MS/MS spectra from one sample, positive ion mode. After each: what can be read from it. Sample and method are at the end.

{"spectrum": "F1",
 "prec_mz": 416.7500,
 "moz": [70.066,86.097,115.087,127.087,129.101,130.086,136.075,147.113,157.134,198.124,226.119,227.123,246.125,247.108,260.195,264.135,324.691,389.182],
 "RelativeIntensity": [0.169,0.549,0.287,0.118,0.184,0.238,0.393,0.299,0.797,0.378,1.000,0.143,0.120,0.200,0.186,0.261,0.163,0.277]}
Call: Small ions: 147.113 C6H15N2O2+, 127.087 C6H11N2O+, 115.087 C5H11N2O+, 86.097 C5H12N+, 70.066 C4H8N+. tR 3.6 min.

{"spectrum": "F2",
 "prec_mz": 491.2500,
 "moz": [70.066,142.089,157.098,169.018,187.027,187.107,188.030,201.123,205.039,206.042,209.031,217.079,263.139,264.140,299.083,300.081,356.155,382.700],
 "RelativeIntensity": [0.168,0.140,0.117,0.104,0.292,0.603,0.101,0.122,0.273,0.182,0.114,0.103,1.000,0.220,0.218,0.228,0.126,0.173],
 "ann": ["C4H8N+","","C7H13N2O2+","","","","","C9H17N2O3+","","","C7H5N4O4+","","C14H19N2O3+","","","","",""]}
Call: Best ion formula, uncertain: C24H35N4O7+. tR 3.6 min.
Candidates for C24H34N4O7 [M+H]+, with the chance of each: 0.08 CCC(C)C(NC(=O)C(N)CC(=O)O)C(=O)N1CCCC1C(=O)NC(Cc1ccccc1)C(=O)O; 0.04 CC(=O)NC(CO)C(=O)NC(C(=O)N1CCCC1C(=O)NC(Cc1ccccc1)C(=O)O)C(C)C (in silico); 0.88 other

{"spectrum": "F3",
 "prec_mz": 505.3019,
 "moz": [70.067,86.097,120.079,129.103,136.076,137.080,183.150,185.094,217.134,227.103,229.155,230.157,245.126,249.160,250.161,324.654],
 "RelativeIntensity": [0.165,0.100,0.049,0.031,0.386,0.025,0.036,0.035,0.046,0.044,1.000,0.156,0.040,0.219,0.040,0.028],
 "ann": ["","C5H12N+","","","C8H10NO+","","","","C13H17N2O+","C10H15N2O4+","C11H21N2O3+","","","C14H21N2O2+","",""]}
Call: Tentatively CCC(C)C(NC(=O)C1CCCN1C(=O)C(NC(=O)C(N)Cc1ccc(O)cc1)C(C)CC)C(=O)O or a related isomer (C26H40N4O6, [M+H]+). tR 4.0 min.

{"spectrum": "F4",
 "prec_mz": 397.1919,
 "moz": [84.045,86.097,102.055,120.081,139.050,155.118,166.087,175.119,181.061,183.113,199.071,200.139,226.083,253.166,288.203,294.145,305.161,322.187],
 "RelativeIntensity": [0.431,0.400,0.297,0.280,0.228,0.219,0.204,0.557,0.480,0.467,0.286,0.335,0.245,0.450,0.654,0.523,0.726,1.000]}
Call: Small ions: 139.050 C6H7N2O2+, 120.081 C8H10N+, 102.055 C4H8NO2+, 86.097 C5H12N+, 84.045 C4H6NO+. tR 4.0 min.

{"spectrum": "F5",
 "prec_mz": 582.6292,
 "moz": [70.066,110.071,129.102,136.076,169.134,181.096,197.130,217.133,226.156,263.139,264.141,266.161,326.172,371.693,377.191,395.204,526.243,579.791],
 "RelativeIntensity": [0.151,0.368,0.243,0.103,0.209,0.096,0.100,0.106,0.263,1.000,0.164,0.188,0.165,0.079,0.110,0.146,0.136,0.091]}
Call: Small ions: 136.076 C8H10NO+, 110.071 C5H8N3+, 70.066 C4H8N+. tR 4.1 min.

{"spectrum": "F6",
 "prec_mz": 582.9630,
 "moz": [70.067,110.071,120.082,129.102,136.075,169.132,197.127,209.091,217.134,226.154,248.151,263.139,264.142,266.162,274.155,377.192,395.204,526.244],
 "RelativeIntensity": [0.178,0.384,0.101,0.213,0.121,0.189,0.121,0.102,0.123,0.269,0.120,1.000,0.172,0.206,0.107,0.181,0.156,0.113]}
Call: Small ions: 110.071 C5H8N3+. tR 4.1 min.

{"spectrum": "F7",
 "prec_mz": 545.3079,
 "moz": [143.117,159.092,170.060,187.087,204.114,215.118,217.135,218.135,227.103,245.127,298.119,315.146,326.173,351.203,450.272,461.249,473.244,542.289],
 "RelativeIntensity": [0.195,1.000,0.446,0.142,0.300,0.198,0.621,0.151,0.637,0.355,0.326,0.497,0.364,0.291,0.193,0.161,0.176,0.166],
 "ann": ["","C10H11N2+","C11H8NO+","C11H11N2O+","C11H14N3O+","C13H15N2O+","C13H17N2O+","","C10H15N2O4+","","C16H16N3O3+","C16H19N4O3+","","C17H27N4O4+","C22H36N5O5+ (C5H5NO lost)","C22H33N6O5+ (C5H8O lost)","C27H31N5O3+•",""]}
Call: C27H41N6O6+; most likely C27H40N6O6 as [M+H]+. No structure assigned. A better scan would help confirm this. tR 4.2 min.
Candidates for C27H40N6O6 [M+H]+, with the chance of each: 0.10 CC(C)CC(NC(=O)C(NC(=O)C(CCC(N)=O)NC(=O)C(N)Cc1c[nH]c2ccccc12)C(C)C)C(=O)O (in silico); 0.05 CCC(C)C(NC(=O)C(NC(=O)C(CCC(N)=O)NC(=O)C(N)Cc1c[nH]c2ccccc12)C(C)C)C(=O)O (in silico); 0.85 other

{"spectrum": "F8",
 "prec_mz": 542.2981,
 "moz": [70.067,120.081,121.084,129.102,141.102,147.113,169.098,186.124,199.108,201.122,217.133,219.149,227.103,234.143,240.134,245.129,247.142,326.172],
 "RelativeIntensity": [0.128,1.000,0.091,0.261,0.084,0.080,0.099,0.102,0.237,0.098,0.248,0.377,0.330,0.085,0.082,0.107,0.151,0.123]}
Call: Small ions: 147.113 C6H15N2O2+, 120.081 C8H10N+. tR 4.2 min.

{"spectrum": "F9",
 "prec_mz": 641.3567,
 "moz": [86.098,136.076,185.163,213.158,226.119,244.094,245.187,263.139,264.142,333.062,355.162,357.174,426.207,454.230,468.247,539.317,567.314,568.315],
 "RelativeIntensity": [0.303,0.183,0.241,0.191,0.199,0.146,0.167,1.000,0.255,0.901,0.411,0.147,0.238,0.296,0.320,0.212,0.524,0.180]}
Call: Small ions: 136.076 C8H10NO+. tR 4.4 min.

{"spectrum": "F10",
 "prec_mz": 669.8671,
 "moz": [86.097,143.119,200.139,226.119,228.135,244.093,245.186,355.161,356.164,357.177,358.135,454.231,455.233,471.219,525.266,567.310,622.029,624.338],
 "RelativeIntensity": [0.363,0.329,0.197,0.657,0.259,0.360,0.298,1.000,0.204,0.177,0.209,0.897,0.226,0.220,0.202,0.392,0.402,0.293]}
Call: Small ions: 143.119 C7H15N2O+, 86.097 C5H12N+. tR 4.5 min.

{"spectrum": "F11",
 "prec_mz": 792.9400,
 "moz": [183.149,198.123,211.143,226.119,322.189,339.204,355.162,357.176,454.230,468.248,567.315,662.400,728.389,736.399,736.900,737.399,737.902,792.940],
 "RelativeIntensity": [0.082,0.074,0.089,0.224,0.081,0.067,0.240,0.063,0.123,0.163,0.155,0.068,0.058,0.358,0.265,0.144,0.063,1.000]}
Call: Unassigned. tR 4.6 min.

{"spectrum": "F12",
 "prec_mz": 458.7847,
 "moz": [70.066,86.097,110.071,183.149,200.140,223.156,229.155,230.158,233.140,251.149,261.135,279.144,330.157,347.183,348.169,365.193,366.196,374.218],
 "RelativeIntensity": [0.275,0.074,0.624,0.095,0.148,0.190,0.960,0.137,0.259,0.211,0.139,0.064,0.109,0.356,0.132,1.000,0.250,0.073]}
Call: Small ions: 110.071 C5H8N3+, 86.097 C5H12N+. tR 4.6 min.

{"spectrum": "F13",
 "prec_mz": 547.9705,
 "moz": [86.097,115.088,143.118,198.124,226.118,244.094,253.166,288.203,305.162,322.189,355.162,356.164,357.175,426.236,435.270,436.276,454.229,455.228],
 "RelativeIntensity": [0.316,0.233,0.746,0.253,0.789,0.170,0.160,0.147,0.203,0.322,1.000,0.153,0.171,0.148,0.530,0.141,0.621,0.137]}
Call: Small ions: 115.088 C5H11N2O+, 86.097 C5H12N+. tR 4.7 min.

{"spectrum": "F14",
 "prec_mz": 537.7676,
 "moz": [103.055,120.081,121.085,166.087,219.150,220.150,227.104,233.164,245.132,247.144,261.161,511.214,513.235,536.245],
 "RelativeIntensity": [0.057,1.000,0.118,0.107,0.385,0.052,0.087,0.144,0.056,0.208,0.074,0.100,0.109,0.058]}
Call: Small ions: 166.087 C9H12NO2+, 120.081 C8H10N+, 103.055 C8H7+. tR 5.0 min.

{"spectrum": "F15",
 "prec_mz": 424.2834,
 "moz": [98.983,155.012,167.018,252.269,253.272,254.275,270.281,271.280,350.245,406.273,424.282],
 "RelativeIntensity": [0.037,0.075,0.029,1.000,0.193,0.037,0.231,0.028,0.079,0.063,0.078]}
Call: Tentative formulas, best first: C20H43NO6P+ (score 0.79, explains 44%). If right, neutral C20H42NO6P, [M+H]+. If C20H43NO6P+: main product ions: 406.273 C20H41NO5P+, 350.245 C17H37NO4P+, 252.269 C17H34N+. tR 6.8 min.

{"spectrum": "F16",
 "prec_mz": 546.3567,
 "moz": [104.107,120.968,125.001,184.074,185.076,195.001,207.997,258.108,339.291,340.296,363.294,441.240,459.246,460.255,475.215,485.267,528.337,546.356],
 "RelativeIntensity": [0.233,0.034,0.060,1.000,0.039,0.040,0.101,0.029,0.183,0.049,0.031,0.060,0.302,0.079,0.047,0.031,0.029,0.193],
 "ann": ["C5H14NO+","","C2H6O4P+","C5H15NO4P+","","","","","C21H39O3+","","","","","","","","","C28H53NO7P+ (precursor)"]}
Call: C28H53NO7P+; most likely C28H52NO7P as [M+H]+. No structure assigned. Likely class: Glycerophospholipids. tR 7.1 min.

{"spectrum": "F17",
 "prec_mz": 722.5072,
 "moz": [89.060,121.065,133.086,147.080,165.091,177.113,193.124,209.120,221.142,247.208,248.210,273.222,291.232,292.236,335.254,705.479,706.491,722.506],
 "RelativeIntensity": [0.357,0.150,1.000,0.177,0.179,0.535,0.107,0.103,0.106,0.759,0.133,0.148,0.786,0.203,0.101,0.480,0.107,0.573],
 "ann": ["C4H9O2+","C8H9O+","C6H13O3+","C10H11O+","C10H13O2+","C8H17O4+","","C15H15N+•","C13H19NO2+•","","","C19H29O+","C19H31O2+","","","C37H69O12+ (NH3 lost)","","C37H72NO12+ (precursor)"]}
Call: Tentatively CCCCCCCCCc1ccc(OCCOCCOCCOCCOCCOCCOCCOCCOCCOCCOCCO)cc1 (C37H68O12, [M+NH4]+). tR 7.6 min.
Candidates for C37H68O12 [M+NH4]+, with the chance of each: 0.63 CCCCCCCCCc1ccc(OCCOCCOCCOCCOCCOCCOCCOCCOCCOCCOCCO)cc1; 0.37 other

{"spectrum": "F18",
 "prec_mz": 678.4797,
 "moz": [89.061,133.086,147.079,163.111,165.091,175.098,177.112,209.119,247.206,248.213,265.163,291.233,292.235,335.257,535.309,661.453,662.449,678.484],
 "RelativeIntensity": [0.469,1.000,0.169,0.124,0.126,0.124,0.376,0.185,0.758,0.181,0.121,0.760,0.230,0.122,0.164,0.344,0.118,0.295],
 "ann": ["","C6H13O3+","","C11H15O+","C10H13O2+","","C8H17O4+","C15H15N+•","C17H27O+","C17H28O+•","","C19H31O2+","","C21H35O3+","","C35H65O11+ (NH3 lost)","C34H64NO11+ (CH4 lost)","C35H68NO11+ (precursor)"]}
Call: Tentatively CCCCCCCCCc1ccc(OCCOCCOCCOCCOCCOCCOCCOCCOCCOCCO)cc1 or a related isomer (C35H64O11, [M+NH4]+). tR 7.6 min.
Candidates for C35H64O11 [M+NH4]+, with the chance of each: 0.27 CCCCCCCCCc1ccc(OCCOCCOCCOCCOCCOCCOCCOCCOCCOCCO)cc1; 0.16 CCCCCCC(C)(C)c1ccc(OCCOCCOCCOCCOCCOCCOCCOCCOCCOCCO)cc1; 0.04 CC(C)CC(C)CC(C)c1ccc(OCCOCCOCCOCCOCCOCCOCCOCCOCCOCCO)cc1; 0.53 other

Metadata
Source given for the study: food metagenome
Instrument: maXis
Extract: ethanol
Method: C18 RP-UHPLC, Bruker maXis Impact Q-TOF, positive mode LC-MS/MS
Material: food and beverage
Data set: Global Foodomics dataset 3500
MassIVE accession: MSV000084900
